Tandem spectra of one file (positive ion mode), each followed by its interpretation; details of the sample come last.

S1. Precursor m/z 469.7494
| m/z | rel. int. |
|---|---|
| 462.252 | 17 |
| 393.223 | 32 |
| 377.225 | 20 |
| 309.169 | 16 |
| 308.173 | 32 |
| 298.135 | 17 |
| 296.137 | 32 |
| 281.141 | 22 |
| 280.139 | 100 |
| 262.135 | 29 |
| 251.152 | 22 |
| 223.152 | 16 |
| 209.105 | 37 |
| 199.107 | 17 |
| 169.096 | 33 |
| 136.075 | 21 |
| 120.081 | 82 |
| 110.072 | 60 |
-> Low-mass fragments fit 120.081 C8H10N+. Often a marker: 120.081 (phenylalanine immonium); isomers are possible. tR 158 s.

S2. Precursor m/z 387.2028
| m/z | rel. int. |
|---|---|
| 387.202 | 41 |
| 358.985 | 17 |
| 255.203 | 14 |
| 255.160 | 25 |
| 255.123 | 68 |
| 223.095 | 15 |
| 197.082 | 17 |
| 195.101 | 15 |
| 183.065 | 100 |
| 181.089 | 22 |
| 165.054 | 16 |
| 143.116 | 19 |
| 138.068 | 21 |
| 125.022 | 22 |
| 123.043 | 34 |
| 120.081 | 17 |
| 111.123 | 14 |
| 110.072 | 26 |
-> Neutral losses: C5H8O4 to 255.160. Low-mass fragments fit 120.081 C8H10N+. Often a marker: 120.081 (phenylalanine immonium); isomers are possible. tR 161 s.

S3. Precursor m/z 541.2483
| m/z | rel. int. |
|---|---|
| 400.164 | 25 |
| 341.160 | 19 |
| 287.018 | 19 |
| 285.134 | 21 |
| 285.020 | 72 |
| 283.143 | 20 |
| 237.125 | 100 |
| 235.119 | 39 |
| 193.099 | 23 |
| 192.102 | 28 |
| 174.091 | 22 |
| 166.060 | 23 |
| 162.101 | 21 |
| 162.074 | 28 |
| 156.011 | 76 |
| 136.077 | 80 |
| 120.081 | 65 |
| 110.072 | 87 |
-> Low-mass fragments fit 120.081 C8H10N+. Often a marker: 120.081 (phenylalanine immonium); isomers are possible. tR 165 s.

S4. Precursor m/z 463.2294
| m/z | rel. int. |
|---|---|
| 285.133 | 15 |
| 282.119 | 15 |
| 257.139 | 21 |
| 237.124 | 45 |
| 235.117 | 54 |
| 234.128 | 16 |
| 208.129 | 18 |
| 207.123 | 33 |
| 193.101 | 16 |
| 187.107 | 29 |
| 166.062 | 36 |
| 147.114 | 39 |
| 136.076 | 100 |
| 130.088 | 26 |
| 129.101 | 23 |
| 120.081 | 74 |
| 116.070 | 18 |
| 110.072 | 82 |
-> Low-mass fragments fit 136.076 C8H10NO+, 120.081 C8H10N+, 116.070 C5H10NO2+. Often a marker: 136.076 (tyrosine immonium), 120.081 (phenylalanine immonium); isomers are possible. tR 166 s.

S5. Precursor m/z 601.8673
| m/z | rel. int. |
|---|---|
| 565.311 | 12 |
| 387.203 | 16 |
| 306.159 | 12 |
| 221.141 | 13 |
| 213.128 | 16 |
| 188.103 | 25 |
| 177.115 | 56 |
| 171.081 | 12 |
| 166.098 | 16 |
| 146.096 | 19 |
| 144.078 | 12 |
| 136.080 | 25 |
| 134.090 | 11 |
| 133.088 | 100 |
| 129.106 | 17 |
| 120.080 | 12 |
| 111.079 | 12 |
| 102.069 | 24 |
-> Low-mass fragments fit 146.096 C10H12N+, 120.080 C8H10N+. tR 174 s.

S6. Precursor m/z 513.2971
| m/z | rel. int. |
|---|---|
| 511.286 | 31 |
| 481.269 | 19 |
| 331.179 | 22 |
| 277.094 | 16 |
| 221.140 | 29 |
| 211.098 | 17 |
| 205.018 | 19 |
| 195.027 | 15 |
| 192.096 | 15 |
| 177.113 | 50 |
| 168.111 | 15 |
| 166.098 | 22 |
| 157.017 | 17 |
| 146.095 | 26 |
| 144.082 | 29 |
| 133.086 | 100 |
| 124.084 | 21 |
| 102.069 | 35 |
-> Neutral losses: CH4O to 481.269. tR 179 s.

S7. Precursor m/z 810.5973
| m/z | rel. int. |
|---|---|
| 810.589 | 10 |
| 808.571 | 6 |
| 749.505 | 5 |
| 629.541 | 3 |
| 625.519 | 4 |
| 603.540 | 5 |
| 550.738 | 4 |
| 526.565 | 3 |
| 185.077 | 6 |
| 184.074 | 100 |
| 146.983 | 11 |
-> Likely formula C46H84NO8P ([M+H]+, ion C46H85NO8P+). Likely class: Glycerophospholipids. tR 423 s.
Fragment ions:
  146.983 = C4H4O4P+
  810.589 = precursor

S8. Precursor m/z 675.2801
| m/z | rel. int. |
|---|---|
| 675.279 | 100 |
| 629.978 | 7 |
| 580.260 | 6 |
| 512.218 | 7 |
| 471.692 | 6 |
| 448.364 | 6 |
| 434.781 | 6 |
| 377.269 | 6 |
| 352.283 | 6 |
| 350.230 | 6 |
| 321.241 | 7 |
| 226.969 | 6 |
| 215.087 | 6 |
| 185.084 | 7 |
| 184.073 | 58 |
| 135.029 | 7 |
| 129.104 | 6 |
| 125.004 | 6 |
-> Unassigned. tR 472 s.

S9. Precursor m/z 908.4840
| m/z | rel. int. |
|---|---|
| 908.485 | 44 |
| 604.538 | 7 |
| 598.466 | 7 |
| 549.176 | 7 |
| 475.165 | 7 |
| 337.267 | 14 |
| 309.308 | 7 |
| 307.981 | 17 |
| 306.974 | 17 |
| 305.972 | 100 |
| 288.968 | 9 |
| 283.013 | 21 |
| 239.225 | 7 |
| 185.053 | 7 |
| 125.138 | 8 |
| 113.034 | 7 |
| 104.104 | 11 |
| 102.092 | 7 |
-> Low-mass fragments fit 113.034 C4H5N2O2+, 102.092 C5H12NO+. tR 574 s.

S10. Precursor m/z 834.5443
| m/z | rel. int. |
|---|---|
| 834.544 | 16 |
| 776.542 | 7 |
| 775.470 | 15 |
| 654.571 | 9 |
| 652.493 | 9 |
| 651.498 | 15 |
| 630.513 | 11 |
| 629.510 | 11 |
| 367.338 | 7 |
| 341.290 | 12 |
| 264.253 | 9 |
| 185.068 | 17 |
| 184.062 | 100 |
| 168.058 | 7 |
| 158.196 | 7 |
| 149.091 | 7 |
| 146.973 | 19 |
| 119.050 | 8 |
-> Neutral losses: C3H9N to 775.470. Low-mass fragments fit 149.091 C5H13N2O3+. tR 639 s.

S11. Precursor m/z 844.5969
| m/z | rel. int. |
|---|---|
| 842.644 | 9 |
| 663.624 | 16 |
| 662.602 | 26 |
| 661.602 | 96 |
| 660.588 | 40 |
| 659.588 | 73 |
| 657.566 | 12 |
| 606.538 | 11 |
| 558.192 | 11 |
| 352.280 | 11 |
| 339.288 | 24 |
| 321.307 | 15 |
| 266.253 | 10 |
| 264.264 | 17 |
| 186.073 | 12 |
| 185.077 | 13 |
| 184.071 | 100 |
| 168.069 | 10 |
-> A weak lead: PS 40:2, C46H86NO10P, [M+H]+. A better scan would help confirm this. tR 674 s.
Fragment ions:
  184.071 = C5H15NO4P+
  339.288 = C21H39O3+
  657.566 = C39H77O7+

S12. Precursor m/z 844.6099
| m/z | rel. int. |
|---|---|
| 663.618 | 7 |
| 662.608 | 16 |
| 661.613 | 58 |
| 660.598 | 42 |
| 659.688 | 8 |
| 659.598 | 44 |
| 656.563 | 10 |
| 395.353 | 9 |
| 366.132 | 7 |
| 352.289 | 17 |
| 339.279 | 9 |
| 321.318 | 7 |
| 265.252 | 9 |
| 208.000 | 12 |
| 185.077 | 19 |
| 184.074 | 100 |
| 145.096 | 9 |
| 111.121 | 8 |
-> A weak lead: PS 40:2, C46H86NO10P, [M+H]+. A better scan would help confirm this. tR 677 s.
Fragment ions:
  208.000 = C5H7NO6P+
  265.252 = C18H33O+
  395.353 = C25H47O3+
  659.598 = C43H79O4+
  660.598 = C39H83NO4P+
  661.613 = C43H81O4+
  662.608 = C42H80NO4+

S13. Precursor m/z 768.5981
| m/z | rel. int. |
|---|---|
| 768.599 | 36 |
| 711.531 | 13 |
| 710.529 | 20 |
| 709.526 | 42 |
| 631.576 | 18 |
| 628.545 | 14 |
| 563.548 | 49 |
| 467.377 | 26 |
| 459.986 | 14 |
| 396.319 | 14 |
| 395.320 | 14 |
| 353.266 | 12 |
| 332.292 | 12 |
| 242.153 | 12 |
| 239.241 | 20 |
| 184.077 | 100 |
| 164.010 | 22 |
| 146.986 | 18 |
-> A weak lead: SM 38:5;O2, C43H79N2O6P, [M+NH4]+. tR 692 s.
Fragment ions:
  164.010 = C4H7NO4P+
  396.319 = C22H42N3O3+
  563.548 = C36H71N2O2+
  709.526 = C40H74N2O6P+ (C3H9N lost)

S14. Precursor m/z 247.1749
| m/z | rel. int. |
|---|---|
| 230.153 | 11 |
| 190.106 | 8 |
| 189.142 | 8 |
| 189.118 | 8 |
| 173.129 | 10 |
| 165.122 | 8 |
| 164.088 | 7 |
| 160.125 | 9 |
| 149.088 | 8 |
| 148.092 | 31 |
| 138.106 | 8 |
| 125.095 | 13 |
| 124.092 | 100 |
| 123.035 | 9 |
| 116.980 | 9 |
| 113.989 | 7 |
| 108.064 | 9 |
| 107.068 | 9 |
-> The ion at 124.092 would be the monomer if this is a proton-bound dimer. Low-mass fragments fit 165.122 C6H17N2O3+, 108.064 C3H10NO3+. tR 762 s.

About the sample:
Sample origin: Homo sapiens
Instrument: maXis
Method: organic extract, maXis
Material: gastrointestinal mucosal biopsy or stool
Study: Human dataset
Repository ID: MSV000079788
